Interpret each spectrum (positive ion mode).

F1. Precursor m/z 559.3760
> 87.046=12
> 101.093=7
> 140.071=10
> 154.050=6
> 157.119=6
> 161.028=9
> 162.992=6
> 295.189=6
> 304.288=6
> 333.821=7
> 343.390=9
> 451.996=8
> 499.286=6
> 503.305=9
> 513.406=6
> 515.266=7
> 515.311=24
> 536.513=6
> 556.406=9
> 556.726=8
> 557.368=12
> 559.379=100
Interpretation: By mass alone: 154.050 C7H8NO3+, 140.071 C7H10NO2+. Formula: undetermined. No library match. It comes off at 9.6 min.

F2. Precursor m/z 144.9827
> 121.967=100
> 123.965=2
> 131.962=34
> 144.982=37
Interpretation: Reads as inorganic or metal-containing ion. It comes off at 9.6 min.

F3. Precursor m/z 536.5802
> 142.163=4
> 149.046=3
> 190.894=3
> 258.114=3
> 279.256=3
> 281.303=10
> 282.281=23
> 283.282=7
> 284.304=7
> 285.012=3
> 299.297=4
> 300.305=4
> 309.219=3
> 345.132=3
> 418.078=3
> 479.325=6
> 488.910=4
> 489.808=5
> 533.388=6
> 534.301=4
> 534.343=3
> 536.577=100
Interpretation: Best ion formula, uncertain: C36H74NO+. This scan alone may not settle the call. It comes off at 9.6 min.

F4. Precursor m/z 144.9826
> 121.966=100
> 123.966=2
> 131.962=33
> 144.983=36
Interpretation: Reads as inorganic or metal-containing ion. It comes off at 9.7 min.

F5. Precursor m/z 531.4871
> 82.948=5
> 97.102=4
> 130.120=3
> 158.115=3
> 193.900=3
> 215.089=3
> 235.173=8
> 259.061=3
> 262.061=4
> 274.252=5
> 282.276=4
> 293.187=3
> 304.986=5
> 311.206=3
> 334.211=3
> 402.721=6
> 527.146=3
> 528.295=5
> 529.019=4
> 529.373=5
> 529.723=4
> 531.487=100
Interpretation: Best ion formula, uncertain: C32H64N2NaO2+. Another ion of the same compound would help confirm this. It comes off at 9.7 min.

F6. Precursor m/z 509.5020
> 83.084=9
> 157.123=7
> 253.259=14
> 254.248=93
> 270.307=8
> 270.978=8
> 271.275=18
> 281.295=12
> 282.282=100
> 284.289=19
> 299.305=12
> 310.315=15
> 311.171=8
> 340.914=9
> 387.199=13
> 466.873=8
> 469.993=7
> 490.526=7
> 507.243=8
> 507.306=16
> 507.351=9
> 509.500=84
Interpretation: Best ion formula, uncertain: C32H65N2O2+. This scan alone may not settle the call. It comes off at 9.7 min.

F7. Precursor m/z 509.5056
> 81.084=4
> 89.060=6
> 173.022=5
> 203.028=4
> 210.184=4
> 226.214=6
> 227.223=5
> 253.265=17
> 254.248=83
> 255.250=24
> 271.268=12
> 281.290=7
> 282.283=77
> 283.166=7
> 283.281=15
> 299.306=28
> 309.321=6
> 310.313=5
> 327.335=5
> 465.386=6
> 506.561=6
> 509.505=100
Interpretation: Best ion formula, uncertain: C32H65N2O2+. This scan alone may not settle the call. It comes off at 9.7 min.

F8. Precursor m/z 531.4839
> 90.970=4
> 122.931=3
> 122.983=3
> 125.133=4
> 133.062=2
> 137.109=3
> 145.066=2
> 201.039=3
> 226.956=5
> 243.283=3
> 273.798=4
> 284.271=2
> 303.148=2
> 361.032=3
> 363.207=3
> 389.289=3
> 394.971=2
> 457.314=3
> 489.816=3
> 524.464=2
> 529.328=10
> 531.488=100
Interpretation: Best ion formula, uncertain: C32H64N2NaO2+. Another ion of the same compound would help confirm this. It comes off at 9.7 min.

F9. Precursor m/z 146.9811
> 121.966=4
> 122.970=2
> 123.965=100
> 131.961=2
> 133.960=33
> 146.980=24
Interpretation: Reads as inorganic or metal-containing ion. It comes off at 10.0 min.

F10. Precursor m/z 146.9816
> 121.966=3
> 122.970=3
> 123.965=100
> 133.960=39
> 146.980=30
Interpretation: Reads as inorganic or metal-containing ion. It comes off at 10.2 min.

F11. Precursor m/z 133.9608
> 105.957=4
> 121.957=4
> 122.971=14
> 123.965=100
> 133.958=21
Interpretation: Reads as inorganic or metal-containing ion. This scan alone may not settle the call. It comes off at 10.2 min.

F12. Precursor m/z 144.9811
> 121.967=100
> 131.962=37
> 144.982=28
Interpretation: Reads as inorganic or metal-containing ion. It comes off at 10.2 min.

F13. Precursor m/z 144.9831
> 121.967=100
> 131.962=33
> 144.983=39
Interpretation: Best ion formula, uncertain: C5H2N2NaS+. This scan alone may not settle the call. Much of the strong signal is not assigned to this ion. It comes off at 10.3 min.

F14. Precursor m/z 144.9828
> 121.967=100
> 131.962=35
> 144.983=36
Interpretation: Reads as inorganic or metal-containing ion. It comes off at 10.3 min.

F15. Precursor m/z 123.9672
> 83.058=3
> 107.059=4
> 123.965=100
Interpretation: Reads as inorganic or metal-containing ion. This scan alone may not settle the call. It comes off at 10.3 min.

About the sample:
Organism: Homo sapiens
Instrument: maXis impact HD
Preparation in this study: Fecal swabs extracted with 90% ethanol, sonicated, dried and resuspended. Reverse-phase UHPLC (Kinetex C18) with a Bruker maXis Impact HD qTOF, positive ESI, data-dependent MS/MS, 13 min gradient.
Extract: 90% ethanol-water
Material: stool (fecal swab)
Method: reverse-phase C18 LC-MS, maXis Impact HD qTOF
Dataset: American Gut Phase 1 - Metabolomics
Tags: human, stool, fecal, metabolome
